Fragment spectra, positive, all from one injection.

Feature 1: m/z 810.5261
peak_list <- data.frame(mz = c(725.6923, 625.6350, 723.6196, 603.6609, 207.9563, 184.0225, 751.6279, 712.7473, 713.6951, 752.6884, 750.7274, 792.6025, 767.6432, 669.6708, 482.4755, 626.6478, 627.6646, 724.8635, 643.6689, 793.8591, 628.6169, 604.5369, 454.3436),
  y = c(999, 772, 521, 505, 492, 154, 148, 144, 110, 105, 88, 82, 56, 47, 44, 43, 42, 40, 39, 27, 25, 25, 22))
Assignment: Ion formula C42H78NNaO10P+; adduct and structure open. Another ion of the same compound would help confirm this. Much of the strong signal is not assigned to this ion. RT 52.0 min.

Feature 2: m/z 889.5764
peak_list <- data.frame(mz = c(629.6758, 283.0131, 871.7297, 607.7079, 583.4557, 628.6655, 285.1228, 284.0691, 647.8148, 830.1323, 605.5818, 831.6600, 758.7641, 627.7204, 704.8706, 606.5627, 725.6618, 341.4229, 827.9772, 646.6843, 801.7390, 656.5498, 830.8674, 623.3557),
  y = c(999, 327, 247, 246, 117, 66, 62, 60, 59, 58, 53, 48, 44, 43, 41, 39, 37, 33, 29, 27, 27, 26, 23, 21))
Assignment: Tentative composition C45H87NaO13P+. Much of the strong signal is not assigned to this ion. RT 52.7 min.

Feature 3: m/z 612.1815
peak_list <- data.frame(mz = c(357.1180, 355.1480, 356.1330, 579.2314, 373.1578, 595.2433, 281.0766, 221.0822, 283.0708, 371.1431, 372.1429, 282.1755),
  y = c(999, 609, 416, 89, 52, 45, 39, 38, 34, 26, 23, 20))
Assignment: Ranked ion formulas (unconfirmed): C29H30N3O12+, score 0.10. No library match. RT 59.0 min.

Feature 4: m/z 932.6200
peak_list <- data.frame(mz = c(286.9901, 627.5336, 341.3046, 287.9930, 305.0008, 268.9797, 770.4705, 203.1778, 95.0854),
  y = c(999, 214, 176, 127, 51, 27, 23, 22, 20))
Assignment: Tentatively the lipid PI 40:4 (C49H87O13P, [M+NH4]+). This scan alone may not settle the call. Estimated probability 0.69. RT 50.3 min.
Peaks: 341.3046 C21H41O3+; 627.5336 C41H71O4+

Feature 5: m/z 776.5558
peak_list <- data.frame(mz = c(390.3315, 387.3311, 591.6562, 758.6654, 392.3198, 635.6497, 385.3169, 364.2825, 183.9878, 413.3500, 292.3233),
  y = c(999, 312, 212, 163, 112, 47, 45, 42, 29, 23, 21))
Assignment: Ion formula C45H79NO7P+; adduct and structure open. This scan alone may not settle the call. RT 58.1 min.

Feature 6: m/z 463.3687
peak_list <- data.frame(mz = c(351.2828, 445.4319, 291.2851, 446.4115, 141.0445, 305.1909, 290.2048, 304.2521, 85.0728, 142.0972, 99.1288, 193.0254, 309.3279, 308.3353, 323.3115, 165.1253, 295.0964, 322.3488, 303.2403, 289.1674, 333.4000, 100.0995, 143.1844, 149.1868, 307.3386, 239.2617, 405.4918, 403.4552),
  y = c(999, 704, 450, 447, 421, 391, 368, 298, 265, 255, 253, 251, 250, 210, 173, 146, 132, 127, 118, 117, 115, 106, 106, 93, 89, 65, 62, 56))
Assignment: Losses from the precursor: C2H8NO4P to 322.3488. Low-mass fragments fit 142.0972 C6H12N3O+, 141.0445 C9H5N2+. No confident formula. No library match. RT 49.1 min.

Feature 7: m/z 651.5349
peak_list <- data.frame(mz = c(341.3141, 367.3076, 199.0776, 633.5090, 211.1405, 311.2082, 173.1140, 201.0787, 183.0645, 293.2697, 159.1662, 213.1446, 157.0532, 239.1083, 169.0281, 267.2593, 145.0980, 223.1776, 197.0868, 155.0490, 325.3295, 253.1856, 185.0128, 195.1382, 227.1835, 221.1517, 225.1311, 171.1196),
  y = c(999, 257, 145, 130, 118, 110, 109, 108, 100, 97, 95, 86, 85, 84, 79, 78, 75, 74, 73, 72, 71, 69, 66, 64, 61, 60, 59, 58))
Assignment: Ion formula C43H71O4+; adduct and structure open. This scan alone may not settle the call. Much of the strong signal is not assigned to this ion. RT 49.3 min.

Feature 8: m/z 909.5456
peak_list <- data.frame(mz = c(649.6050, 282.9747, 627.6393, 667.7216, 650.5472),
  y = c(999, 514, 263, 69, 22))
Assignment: Tentative composition C47H83NaO13P+. Another ion of the same compound would help confirm this. RT 47.7 min.

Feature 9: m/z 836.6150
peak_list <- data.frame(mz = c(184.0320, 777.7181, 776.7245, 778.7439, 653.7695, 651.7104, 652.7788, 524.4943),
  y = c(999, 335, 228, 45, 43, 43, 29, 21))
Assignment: Tentative composition C48H87NO8P+. RT 60.6 min.

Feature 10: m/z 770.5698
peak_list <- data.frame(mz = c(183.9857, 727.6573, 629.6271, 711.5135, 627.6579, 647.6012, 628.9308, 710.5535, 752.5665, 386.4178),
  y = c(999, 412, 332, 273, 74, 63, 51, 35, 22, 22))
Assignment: Tentative composition C43H81NO8P+. This scan alone may not settle the call. Much of the strong signal is not assigned to this ion. RT 55.5 min.

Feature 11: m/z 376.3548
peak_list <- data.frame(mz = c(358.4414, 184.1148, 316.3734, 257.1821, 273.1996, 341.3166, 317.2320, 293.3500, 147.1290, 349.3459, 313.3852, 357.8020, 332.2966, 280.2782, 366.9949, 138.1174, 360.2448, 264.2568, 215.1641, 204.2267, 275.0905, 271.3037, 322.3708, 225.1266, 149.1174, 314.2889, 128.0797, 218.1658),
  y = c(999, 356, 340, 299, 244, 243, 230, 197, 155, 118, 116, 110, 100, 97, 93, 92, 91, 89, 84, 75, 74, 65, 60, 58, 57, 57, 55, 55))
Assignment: Losses from the precursor: H2O + NH3 to 341.3166. Low-mass fragments fit 149.1174 C7H17O3+. No confident formula. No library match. RT 52.4 min.

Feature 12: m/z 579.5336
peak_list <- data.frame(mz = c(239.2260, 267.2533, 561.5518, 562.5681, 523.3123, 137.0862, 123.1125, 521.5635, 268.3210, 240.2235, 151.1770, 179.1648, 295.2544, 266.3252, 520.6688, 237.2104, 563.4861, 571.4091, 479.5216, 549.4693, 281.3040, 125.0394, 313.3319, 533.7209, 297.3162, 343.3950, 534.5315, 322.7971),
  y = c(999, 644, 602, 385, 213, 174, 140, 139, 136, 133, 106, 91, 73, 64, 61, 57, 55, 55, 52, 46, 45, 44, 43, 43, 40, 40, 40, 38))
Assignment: Ion formula C37H71O4+; adduct and structure open. This scan alone may not settle the call. RT 52.2 min.

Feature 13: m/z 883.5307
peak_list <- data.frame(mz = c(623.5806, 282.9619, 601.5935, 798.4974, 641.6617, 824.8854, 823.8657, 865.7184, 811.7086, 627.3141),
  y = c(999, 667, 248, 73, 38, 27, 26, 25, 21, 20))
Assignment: Ion formula C45H81NaO13P+; adduct and structure open. This scan alone may not settle the call. RT 47.1 min.

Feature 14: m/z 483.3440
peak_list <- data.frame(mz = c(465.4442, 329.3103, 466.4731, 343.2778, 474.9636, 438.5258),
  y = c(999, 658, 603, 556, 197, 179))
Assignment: Tentative composition C29H48NaO4+. Another ion of the same compound would help confirm this. RT 49.4 min.

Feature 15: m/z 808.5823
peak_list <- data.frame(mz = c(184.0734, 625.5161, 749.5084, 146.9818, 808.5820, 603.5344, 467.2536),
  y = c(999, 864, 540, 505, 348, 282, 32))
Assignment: Losses from the precursor: C3H9N to 749.5084. No confident formula. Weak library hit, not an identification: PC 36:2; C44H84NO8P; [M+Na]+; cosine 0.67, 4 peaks. RT 59.5 min.

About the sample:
Organism: Homo sapiens
Mass spectrometer: LTQ Orbitrap Velos
Material: primary lung fibroblasts
Treatment: mock infection (no virus)
Method: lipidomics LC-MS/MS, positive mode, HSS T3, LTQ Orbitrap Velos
Time: 24 h
Title: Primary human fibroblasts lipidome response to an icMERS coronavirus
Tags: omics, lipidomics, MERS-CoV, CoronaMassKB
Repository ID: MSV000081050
